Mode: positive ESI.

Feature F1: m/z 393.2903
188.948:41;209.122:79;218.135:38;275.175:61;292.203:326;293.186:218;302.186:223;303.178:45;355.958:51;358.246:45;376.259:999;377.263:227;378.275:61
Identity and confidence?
Tentatively CC(C)(C)C(=O)Nc1cc(NC(=O)C(C)(C)C)cc(NC(=O)C(C)(C)C)c1 (C21H33N3O3, [M+NH4]+). Class: Benzene and substituted derivatives. Confidence 0.65. tR 334 s.
Possible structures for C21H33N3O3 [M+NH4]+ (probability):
  CC(C)(C)C(=O)Nc1cc(NC(=O)C(C)(C)C)cc(NC(=O)C(C)(C)C)c1, p=65%
  N-[3,5-bis(2-methylbutanoylamino)phenyl]-2-methylbutanamide, CCC(C)C(=O)Nc1cc(NC(=O)C(C)CC)cc(NC(=O)C(C)CC)c1, p=5%
  something else, p=30%
Fragment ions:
  275.175 C16H23N2O2+
  292.203 C16H26N3O2+
  293.186 C16H25N2O3+
  358.246 C21H32N3O2+
  376.259 C21H34N3O3+

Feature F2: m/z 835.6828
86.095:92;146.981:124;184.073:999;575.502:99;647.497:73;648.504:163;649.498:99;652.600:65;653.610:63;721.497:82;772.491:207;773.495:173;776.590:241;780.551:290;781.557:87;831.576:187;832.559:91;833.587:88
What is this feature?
Tentative composition C46H94N2O8P+. The selected precursor is its M+2 isotope peak. tR 507 s.

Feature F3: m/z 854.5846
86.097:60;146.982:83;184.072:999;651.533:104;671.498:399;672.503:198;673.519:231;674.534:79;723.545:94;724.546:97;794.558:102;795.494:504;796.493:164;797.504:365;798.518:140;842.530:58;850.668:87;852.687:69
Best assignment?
Tentative composition C45H86NNaO10P+. Another ion of the same compound would help confirm this. Confidence 0.63. tR 562 s.
Fragment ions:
  86.097 C5H12N+
  794.558 C43H82NNaO8P+
  798.518 C41H78NNaO10P+

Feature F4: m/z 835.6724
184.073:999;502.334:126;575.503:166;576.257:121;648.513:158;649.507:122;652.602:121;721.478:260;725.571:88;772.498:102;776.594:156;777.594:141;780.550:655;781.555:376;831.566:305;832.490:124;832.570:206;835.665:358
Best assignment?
Tentative composition C47H93N2NaO6P+. A better scan would help confirm this. tR 490 s.

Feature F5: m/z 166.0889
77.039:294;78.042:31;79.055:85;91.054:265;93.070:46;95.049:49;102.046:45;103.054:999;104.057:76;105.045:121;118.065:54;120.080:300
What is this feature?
[M+H]+ of C9H11NO2; a weak lead is Phenylalanine, NC(Cc1ccccc1)C(=O)O or something close to it. Confidence 0.53. tR 32 s.
Possible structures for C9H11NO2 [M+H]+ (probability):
  Phenylalanine, NC(Cc1ccccc1)C(=O)O, p=36%
  something else, p=64%
Fragment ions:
  77.039 C6H5+
  79.055 C6H7+
  91.054 C7H7+
  93.070 C7H9+
  95.049 C6H7O+
  103.054 C8H7+
  118.065 C8H8N+
  120.080 C8H10N+

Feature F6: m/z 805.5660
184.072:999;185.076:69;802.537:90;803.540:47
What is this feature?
Ion formula C42H82N2O10P+; adduct and structure open. Class: Glycerophospholipids. Confidence 0.94. tR 528 s.

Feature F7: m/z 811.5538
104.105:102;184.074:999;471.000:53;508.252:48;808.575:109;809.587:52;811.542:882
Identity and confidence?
Ion C44H80N2O9P+, likely [M+NH4]+ of C44H76NO9P; structure open. Confidence 0.72. tR 373 s.

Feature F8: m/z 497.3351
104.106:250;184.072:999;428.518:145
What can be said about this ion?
A weak lead: SM 18:0;O3, C23H49N2O7P, [M+H]+. Confidence 0.53. tR 404 s.
Fragment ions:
  104.106 C5H14NO+

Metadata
Sample origin: Homo sapiens
Acquired on: maXis
Study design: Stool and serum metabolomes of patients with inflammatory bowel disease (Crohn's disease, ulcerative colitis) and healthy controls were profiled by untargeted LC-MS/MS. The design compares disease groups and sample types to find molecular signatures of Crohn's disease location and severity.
This injection: material: blood serum; clinical group: inflammatory bowel disease
Title: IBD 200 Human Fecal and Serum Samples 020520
